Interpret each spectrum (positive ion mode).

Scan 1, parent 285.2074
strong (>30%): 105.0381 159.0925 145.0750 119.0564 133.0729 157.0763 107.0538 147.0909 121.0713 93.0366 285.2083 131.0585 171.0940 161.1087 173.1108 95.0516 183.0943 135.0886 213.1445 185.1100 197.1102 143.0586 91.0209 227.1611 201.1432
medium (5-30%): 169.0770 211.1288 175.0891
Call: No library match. Formula: undetermined. Fragments with one fitting formula: 157.0763 C10H9N2+. Observed at 5.5 min.

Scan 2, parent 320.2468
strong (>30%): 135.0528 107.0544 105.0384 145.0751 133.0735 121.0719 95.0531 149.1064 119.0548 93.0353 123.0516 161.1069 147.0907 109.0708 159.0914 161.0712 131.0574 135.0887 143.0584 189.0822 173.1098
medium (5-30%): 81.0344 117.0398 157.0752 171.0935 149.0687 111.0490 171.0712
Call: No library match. Formula: undetermined. Observed at 5.7 min.

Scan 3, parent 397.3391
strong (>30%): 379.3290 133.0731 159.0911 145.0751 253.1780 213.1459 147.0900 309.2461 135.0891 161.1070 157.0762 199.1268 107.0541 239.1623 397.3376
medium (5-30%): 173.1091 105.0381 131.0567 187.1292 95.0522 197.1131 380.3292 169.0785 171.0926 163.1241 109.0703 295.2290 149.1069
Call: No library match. Formula: undetermined. Mass differences fit H2O to 379.3290. Fragments with one fitting formula: 161.1070 C10H13N2+, 159.0911 C10H11N2+, 157.0762 C10H9N2+, 149.1069 C9H13N2+. Possible markers: 159.0911 (tryptophan immonium). Observed at 5.5 min.

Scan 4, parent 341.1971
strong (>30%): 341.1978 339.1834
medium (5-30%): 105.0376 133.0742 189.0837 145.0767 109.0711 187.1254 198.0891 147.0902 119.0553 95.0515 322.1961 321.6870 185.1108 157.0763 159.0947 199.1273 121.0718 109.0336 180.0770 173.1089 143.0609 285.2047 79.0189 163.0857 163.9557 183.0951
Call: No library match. Formula: undetermined. Fragments with one fitting formula: 157.0763 C10H9N2+, 143.0609 C9H7N2+. Observed at 5.8 min.

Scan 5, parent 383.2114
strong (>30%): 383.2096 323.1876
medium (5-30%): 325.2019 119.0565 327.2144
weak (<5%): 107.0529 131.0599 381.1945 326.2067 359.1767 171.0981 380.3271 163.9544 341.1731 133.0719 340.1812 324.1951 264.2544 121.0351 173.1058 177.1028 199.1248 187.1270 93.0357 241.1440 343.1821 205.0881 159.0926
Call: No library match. Formula: undetermined. Fragments with one fitting formula: 131.0599 C8H7N2+. Observed at 5.8 min.

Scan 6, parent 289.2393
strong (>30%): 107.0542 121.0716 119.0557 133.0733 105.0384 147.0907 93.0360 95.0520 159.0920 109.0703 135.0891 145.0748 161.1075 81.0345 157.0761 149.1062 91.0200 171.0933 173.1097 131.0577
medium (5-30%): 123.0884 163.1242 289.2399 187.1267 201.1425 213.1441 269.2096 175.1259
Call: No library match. Formula: undetermined. Fragments with one fitting formula: 161.1075 C10H13N2+, 159.0920 C10H11N2+. Possible markers: 159.0920 (tryptophan immonium). Observed at 5.2 min.

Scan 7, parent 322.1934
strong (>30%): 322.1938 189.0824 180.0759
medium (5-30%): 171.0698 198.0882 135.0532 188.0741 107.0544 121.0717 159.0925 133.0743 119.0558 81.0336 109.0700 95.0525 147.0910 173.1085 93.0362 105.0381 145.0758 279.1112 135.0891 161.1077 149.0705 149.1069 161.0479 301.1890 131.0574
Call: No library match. Formula: undetermined. Fragments with one fitting formula: 161.1077 C10H13N2+, 149.1069 C9H13N2+, 147.0910 C9H11N2+, 145.0758 C9H9N2+, 81.0336 C5H5O+. Observed at 5.6 min.

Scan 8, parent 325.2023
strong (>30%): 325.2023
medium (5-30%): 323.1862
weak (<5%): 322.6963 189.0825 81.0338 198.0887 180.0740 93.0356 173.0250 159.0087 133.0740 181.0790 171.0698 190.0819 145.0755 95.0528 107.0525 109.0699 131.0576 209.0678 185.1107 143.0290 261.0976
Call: Tentative composition C18H29O5+. May be an in-source fragment. Observed at 5.6 min.

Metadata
Organism: Sarcophyton glaucum
Instrument: maXis
Preparation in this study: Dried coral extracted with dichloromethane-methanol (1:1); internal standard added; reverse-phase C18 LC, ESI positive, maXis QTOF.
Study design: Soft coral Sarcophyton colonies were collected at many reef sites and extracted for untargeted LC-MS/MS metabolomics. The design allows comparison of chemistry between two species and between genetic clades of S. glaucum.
Run details: latitude and longitude as deposited: 7.26 N, 134.52 E; genotype: clade F; method: C18 reverse phase, ESI positive, maXis; extract: dichloromethane-methanol (1:1); material: soft coral tissue, dried
Project: Sarcophyton coral samples from Palau
MassIVE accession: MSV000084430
